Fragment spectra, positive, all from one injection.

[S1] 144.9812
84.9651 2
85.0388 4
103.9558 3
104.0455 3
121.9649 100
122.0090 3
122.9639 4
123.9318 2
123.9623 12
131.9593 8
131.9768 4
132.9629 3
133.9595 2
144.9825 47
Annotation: Reads as inorganic or metal-containing ion. Estimated probability 0.80. Observed at 584 s.

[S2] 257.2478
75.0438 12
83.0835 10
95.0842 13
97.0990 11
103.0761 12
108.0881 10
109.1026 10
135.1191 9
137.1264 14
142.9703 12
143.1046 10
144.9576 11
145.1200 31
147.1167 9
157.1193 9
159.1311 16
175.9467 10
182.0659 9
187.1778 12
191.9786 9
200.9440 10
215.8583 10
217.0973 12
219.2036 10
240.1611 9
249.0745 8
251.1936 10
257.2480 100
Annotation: Ion formula probably C16H33O2+. Observed at 608 s.

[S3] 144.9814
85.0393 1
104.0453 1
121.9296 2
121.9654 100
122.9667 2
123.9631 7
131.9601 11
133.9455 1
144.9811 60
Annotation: Reads as inorganic or metal-containing ion. Estimated probability 0.80. Observed at 660 s.

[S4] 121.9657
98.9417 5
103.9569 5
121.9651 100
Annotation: Reads as inorganic or metal-containing ion. A better scan would help confirm this. Estimated probability 0.73. Observed at 677 s.

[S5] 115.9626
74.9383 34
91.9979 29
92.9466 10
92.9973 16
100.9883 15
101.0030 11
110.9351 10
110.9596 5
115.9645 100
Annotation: Reads as inorganic or metal-containing ion. A better scan would help confirm this. Estimated probability 0.65. Observed at 679 s.

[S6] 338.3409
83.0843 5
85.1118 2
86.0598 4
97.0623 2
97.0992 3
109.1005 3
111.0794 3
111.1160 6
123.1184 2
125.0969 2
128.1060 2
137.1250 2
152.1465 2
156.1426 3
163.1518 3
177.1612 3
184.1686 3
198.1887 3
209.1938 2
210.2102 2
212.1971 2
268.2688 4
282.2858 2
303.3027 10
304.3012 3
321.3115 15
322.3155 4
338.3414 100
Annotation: Likely the lipid FA 22:1 amide (C22H43NO, [M+H]+). Estimated probability 0.75. Observed at 685 s.
Annotated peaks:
  m/z 83.0843 C6H11+
  m/z 86.0598 C4H8NO+
  m/z 109.1005 C8H13+
  m/z 111.0794 C7H11O+
  m/z 111.1160 C8H15+
  m/z 125.0969 C8H13O+
  m/z 128.1060 C7H14NO+
  m/z 184.1686 C11H22NO+
  m/z 303.3027 C22H39+ loss of H2O + NH3
  m/z 304.3012 C21H38N+ loss of CH6O
  m/z 321.3115 C22H41O+ loss of NH3
  m/z 338.3414 precursor

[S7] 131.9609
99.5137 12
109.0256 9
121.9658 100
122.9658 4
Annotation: Reads as inorganic or metal-containing ion. A better scan would help confirm this. Estimated probability 0.76. Observed at 706 s.

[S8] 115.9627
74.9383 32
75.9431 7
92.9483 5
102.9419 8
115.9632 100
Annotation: Reads as inorganic or metal-containing ion. A better scan would help confirm this. Estimated probability 0.76. Observed at 711 s.

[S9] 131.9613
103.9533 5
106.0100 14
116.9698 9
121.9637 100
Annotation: Reads as inorganic or metal-containing ion. Estimated probability 0.80. Observed at 720 s.

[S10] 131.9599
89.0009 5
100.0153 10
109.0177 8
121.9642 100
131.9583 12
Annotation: Reads as inorganic or metal-containing ion. A better scan would help confirm this. Estimated probability 0.77. Observed at 732 s.

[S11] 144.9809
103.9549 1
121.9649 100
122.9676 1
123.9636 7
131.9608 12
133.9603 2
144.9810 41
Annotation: Reads as inorganic or metal-containing ion. Estimated probability 0.80. Observed at 752 s.

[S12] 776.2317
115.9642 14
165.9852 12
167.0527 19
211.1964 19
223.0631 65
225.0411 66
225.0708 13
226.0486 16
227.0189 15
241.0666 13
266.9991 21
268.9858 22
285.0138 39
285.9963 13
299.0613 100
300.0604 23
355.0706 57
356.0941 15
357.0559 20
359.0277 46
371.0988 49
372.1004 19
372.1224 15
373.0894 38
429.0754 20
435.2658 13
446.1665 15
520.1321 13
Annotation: Reads as siloxane background ion. A better scan would help confirm this. Estimated probability 0.93. Observed at 765 s.

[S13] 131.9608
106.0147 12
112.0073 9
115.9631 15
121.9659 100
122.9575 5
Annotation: Reads as inorganic or metal-containing ion. A better scan would help confirm this. Estimated probability 0.70. Observed at 767 s.

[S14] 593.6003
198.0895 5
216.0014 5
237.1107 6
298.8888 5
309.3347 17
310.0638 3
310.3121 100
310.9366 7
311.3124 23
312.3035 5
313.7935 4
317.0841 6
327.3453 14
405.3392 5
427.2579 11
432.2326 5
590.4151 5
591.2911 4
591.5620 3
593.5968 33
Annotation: Ion formula probably C38H77N2O2+. Estimated probability 0.51. Observed at 781 s.
Annotated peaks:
  m/z 310.3121 C20H40NO+
  m/z 593.5968 precursor
Candidates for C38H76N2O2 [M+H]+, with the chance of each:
  CCCCCCCCCCCCCCCCCC(=O)NCCNC(=O)CCCCCCCCCCCCCCCCC: 44%
  none of these: 56%

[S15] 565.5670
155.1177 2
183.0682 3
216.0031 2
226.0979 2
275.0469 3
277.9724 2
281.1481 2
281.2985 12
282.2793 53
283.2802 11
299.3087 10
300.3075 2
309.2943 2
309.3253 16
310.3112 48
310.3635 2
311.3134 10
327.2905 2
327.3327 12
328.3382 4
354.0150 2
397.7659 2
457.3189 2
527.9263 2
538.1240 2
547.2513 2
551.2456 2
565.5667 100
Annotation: [M+H]+ of C36H72N2O2; probably N-[2-(hexadecanoylamino)ethyl]octadecanamide, CCCCCCCCCCCCCCCCCC(=O)NCCNC(=O)CCCCCCCCCCCCCCC or a near isomer. Likely class: Fatty Acyls. A better scan would help confirm this. Estimated probability 0.74. Observed at 786 s.
Annotated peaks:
  m/z 282.2793 C18H36NO+
  m/z 309.3253 C20H41N2+
  m/z 310.3112 C20H40NO+
  m/z 565.5667 precursor
Candidates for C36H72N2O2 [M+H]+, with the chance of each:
  N-[2-(hexadecanoylamino)ethyl]octadecanamide, CCCCCCCCCCCCCCCCCC(=O)NCCNC(=O)CCCCCCCCCCCCCCC: 74%
  none of these: 26%

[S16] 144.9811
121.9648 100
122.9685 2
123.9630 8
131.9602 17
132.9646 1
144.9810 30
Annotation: Reads as inorganic or metal-containing ion. Estimated probability 0.80. Observed at 790 s.

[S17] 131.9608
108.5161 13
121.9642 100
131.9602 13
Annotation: Reads as inorganic or metal-containing ion. A better scan would help confirm this. Estimated probability 0.57. Observed at 794 s.

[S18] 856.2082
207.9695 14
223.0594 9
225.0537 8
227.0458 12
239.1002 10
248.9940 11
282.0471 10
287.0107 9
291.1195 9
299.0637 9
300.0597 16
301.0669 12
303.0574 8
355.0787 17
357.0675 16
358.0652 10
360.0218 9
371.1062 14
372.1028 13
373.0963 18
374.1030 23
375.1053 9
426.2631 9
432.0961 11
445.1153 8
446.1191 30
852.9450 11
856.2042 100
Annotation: Ion formula probably C42H40NaO18+. What was isolated is the M+1 isotope of that ion. Estimated probability 0.60. Observed at 803 s.

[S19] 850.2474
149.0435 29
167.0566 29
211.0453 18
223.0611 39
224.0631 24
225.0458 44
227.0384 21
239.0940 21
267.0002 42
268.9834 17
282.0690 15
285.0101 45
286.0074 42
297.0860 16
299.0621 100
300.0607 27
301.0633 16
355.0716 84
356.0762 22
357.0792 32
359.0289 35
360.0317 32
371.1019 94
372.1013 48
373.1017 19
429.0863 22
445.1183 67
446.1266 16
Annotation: Reads as siloxane background ion. A better scan would help confirm this. Estimated probability 0.93. Observed at 804 s.

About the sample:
MS platform: maXis 4G
Sample: run type: blank
Project: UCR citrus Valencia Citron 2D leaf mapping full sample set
